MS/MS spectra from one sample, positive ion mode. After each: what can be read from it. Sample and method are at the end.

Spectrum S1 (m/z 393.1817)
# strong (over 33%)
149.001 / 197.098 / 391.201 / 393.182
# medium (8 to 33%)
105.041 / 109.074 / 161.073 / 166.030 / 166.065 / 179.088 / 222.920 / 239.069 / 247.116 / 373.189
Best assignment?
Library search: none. Formula: undetermined. Retention time: 0.3 min.

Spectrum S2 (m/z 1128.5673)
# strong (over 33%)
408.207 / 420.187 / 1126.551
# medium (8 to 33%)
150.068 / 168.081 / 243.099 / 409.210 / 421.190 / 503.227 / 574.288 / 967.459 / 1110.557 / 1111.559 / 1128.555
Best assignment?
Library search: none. Formula: undetermined. Losses from the precursor: H2O to 1110.557. Fragments with one fitting formula: 168.081 C12H10N+. Retention time: 0.4 min.

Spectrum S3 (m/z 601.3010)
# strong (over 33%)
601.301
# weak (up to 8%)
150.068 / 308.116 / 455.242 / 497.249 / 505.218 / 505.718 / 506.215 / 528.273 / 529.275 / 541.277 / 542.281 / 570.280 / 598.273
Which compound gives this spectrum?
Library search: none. Formula: undetermined. Losses from the precursor: C2H4O2 to 541.277, C6H10O4 to 455.242. Retention time: 0.5 min.

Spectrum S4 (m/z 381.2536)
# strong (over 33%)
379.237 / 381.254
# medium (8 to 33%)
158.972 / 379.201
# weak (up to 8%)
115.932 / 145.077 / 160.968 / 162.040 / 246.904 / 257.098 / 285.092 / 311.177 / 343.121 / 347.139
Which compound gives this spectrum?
Best ion formula, uncertain: C24H33N2O2+. This scan alone may not settle the call. Retention time: 0.9 min.

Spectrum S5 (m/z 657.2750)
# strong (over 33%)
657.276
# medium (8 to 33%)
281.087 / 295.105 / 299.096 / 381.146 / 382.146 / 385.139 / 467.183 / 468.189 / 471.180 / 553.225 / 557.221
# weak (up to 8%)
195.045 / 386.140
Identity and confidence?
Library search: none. Formula: undetermined. Retention time: 1.0 min.

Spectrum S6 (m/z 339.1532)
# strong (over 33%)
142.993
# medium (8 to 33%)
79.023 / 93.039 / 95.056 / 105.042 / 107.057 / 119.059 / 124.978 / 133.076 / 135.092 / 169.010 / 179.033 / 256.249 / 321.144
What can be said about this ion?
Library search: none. Formula: undetermined. Fragments with one fitting formula: 133.076 C8H9N2+. Retention time: 1.1 min.

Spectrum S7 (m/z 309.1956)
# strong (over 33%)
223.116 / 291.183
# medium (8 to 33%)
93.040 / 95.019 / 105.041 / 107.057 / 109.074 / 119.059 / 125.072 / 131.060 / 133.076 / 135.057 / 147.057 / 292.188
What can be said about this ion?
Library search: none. Formula: undetermined. Fragments with one fitting formula: 133.076 C8H9N2+, 131.060 C8H7N2+. Retention time: 1.3 min.

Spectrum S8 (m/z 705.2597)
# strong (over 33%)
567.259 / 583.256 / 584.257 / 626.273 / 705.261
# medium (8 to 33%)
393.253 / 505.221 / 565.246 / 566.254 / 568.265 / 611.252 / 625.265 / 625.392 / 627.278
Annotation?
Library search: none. Ranked ion formulas (unconfirmed): C36H41N4O9S+ (93% of fragment height). Retention time: 1.4 min.

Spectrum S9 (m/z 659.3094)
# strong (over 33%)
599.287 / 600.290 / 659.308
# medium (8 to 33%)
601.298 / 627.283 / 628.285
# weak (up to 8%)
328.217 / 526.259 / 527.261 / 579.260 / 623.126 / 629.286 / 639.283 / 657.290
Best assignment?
Ion C36H43N4O8+, likely [M+H]+ of C36H42N4O8; structure open. This scan alone may not settle the call. Estimated probability 0.74. Retention time: 1.5 min.
Fragment ions: 599.287 C34H39N4O6+ loss of C2H4O2 | 627.283 C35H39N4O7+ loss of CH4O | 659.308 C36H43N4O8+ precursor

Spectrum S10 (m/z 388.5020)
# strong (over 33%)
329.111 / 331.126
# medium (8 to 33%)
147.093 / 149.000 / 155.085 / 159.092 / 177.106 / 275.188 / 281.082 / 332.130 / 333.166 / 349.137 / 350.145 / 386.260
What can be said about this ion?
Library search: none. Formula: undetermined. Fragments with one fitting formula: 159.092 C10H11N2+, 155.085 C12H11+. Retention time: 1.6 min.

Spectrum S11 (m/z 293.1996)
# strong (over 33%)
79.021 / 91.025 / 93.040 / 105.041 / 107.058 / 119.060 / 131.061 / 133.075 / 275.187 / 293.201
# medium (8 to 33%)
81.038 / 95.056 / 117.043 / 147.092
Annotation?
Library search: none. Formula: undetermined. Losses from the precursor: H2O to 275.187. Fragments with one fitting formula: 147.092 C9H11N2+, 131.061 C8H7N2+, 119.060 C7H7N2+. Retention time: 1.8 min.

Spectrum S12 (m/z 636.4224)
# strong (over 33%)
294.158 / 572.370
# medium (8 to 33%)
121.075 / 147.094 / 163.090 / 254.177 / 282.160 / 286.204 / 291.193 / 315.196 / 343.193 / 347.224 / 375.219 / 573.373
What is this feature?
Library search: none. Formula: undetermined. Retention time: 2.7 min.

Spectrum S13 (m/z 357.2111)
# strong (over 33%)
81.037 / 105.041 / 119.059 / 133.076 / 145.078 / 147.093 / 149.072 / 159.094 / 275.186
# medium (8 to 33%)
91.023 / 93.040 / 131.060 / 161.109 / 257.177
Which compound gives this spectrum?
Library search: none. Formula: undetermined. Fragments with one fitting formula: 133.076 C8H9N2+. Retention time: 3.1 min.

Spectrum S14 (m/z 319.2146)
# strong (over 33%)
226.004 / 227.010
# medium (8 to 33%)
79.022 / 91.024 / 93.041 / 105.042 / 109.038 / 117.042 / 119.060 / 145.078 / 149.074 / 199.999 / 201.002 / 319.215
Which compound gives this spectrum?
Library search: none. Formula: undetermined. Fragments with one fitting formula: 119.060 C7H7N2+. Retention time: 3.1 min.

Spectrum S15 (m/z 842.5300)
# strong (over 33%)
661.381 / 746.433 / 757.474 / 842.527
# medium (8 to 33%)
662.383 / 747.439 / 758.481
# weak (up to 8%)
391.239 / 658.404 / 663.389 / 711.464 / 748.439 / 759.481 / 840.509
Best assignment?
Ion C43H73N5NaO10+, likely [M+Na]+ of C43H73N5O10; structure open. Likely class: Peptidomimetics. Estimated probability 0.88. Retention time: 3.5 min.
Chance of each structure for C43H73N5O10 [M+Na]+: CCC=C(C)C1OC(=O)C(C)N(C)C(=O)C(C(C)C)NC(=O)CN(C)C(=O)C(CC(C)C)N(C)C(=O)C(C(C)C)NC(=O)C(C(C)C)OC(=O)C(C)=CCC(O)C1C 0.43 | Aurilide C, CCC=C(C)C1OC(=O)C(C)N(C)C(=O)C(C(C)C)N=C(O)CN(C)C(=O)C(C(C)CC)N(C)C(=O)C(C(C)C)N=C(O)C(C(C)C)OC(=O)C(C)=CCC(O)C1C 0.24 | something else 0.33

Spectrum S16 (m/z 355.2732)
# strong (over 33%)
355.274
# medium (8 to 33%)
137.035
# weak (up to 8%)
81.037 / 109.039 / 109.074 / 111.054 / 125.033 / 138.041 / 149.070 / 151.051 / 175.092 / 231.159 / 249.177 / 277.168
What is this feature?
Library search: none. Formula: undetermined. Fragments with one fitting formula: 109.039 C5H5N2O+. Retention time: 3.5 min.

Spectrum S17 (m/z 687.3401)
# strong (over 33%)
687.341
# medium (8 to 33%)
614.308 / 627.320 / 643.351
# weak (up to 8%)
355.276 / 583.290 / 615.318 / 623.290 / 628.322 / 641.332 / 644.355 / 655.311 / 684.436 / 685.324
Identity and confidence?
Ion C38H47N4O8+, likely [M+H]+ of C38H46N4O8; structure open. Likely class: Tetrapyrroles and derivatives. Estimated probability 0.77. Retention time: 3.6 min.
Fragment ions: 355.276 C23H35N2O+ | 583.290 C34H39N4O5+ | 614.308 C35H42N4O6+• | 615.318 C35H43N4O6+ loss of C3H4O2 | 641.332 C37H45N4O6+ loss of CH2O2 | 643.351 C37H47N4O6+ loss of CO2 | 655.311 C37H43N4O7+ loss of CH4O | 687.341 C38H47N4O8+ precursor

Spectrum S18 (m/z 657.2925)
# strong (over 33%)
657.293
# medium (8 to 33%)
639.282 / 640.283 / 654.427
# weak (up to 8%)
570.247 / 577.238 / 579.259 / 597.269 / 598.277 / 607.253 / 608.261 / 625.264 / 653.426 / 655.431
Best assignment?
Ion C36H41N4O8+, likely [M+H]+ of C36H40N4O8; structure open. Likely class: Tetrapyrroles and derivatives. Estimated probability 0.91. Retention time: 3.7 min.
Fragment ions: 579.259 C34H35N4O5+ loss of C2H6O3 | 597.269 C34H37N4O6+ loss of C2H4O2 | 598.277 C34H38N4O6+• | 607.253 C35H35N4O6+ loss of CH6O2 | 608.261 C35H36N4O6+• | 625.264 C35H37N4O7+ loss of CH4O | 639.282 C36H39N4O7+ loss of H2O | 657.293 C36H41N4O8+ precursor

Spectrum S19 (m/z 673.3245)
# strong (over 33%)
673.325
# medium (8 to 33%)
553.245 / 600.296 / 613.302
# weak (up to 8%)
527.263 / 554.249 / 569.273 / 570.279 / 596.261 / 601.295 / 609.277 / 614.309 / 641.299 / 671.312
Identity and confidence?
Best ion formula, uncertain: C37H45N4O8+. Estimated probability 0.58. Retention time: 3.7 min.
Fragment ions: 553.245 C32H33N4O5+ | 569.273 C30H39N3O8+• | 596.261 C34H36N4O6+• | 600.296 C36H42NO7+ loss of CH3N3O | 613.302 C35H41N4O6+ loss of C2H4O2 | 614.309 C35H42N4O6+• | 641.299 C36H41N4O7+ loss of CH4O | 673.325 C37H45N4O8+ precursor

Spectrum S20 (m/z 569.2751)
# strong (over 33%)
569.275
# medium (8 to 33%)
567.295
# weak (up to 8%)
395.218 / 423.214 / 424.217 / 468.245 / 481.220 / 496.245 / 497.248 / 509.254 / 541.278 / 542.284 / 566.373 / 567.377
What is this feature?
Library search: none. Formula: undetermined. Losses from the precursor: CO to 541.278, C2H4O2 to 509.254. Retention time: 3.7 min.

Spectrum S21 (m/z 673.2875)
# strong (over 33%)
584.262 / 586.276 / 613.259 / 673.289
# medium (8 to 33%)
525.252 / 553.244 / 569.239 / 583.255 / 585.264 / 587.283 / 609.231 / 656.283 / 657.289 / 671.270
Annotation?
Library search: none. Formula: undetermined. Retention time: 3.9 min.

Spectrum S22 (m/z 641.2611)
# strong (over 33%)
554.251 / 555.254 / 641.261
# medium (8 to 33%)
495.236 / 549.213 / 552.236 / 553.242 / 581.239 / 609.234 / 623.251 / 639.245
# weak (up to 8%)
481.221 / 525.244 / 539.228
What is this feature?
Ion C35H37N4O8+, likely [M+H]+ of C35H36N4O8; structure open. Retention time: 4.0 min.

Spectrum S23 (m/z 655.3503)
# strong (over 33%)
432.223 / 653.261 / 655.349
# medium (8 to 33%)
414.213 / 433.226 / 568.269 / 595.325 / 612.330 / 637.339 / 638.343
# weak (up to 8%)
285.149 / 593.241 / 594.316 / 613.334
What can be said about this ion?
Best ion formula, uncertain: C38H47N4O6+. Retention time: 4.1 min.

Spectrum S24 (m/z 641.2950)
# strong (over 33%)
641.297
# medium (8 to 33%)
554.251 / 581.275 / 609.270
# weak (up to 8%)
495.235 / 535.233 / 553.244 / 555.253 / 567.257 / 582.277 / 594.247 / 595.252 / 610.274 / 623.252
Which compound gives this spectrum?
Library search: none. Formula: undetermined. Losses from the precursor: C2H6O to 595.252, C6H10O4 to 495.235. Retention time: 4.1 min.

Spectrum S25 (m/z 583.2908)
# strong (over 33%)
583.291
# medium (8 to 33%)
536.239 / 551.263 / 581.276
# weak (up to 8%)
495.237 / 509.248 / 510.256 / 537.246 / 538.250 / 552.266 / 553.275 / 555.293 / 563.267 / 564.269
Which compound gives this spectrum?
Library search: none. Formula: undetermined. Losses from the precursor: CO to 555.293, CH4O to 551.263. Retention time: 4.3 min.

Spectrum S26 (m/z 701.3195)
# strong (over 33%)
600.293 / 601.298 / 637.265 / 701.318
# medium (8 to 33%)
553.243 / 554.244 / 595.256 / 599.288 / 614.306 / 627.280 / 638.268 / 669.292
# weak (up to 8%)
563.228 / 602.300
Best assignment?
Best ion formula, uncertain: C38H45N4O9+. Retention time: 4.5 min.

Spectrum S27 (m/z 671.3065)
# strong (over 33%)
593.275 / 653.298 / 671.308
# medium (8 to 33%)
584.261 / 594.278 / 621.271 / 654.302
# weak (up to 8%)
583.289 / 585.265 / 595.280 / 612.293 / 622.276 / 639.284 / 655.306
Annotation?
Best ion formula, uncertain: C37H43N4O8+. Estimated probability 0.65. Retention time: 4.6 min.
Fragment ions: 584.261 C33H36N4O6+• | 593.275 C35H37N4O5+ loss of C2H6O3 | 621.271 C36H37N4O6+ loss of CH6O2 | 622.276 C36H38N4O6+• | 639.284 C36H39N4O7+ loss of CH4O | 653.298 C37H41N4O7+ loss of H2O | 671.308 C37H43N4O8+ precursor

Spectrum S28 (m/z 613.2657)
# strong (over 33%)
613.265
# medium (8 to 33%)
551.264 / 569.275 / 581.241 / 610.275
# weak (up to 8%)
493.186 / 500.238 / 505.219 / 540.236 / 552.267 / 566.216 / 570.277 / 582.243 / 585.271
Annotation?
Ion C34H37N4O7+, likely [M+H]+ of C34H36N4O7; structure open. Likely class: Tetrapyrroles and derivatives. Estimated probability 0.73. Retention time: 4.7 min.
Fragment ions: 493.186 C29H25N4O4+ | 505.219 C28H31N3O6+• | 551.264 C33H35N4O4+ loss of CH2O3 | 569.275 C33H37N4O5+ loss of CO2 | 581.241 C33H33N4O6+ loss of CH4O | 585.271 C33H37N4O6+ loss of CO | 613.265 C34H37N4O7+ precursor

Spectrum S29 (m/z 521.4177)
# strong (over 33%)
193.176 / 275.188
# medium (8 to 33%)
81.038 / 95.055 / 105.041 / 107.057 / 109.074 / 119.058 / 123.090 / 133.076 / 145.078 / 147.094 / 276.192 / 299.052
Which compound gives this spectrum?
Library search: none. Formula: undetermined. Fragments with one fitting formula: 133.076 C8H9N2+. Retention time: 5.0 min.

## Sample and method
Source: Lyngbya semiplena
MS platform: impact HD
Sample: setting: Panama; extract: dichloromethane-methanol (2:1); material: cyanobacterial biomass
Dataset: Moorena bouillonii extracts
Keywords: Cyanobacterium, Moorena bouillonii
Repository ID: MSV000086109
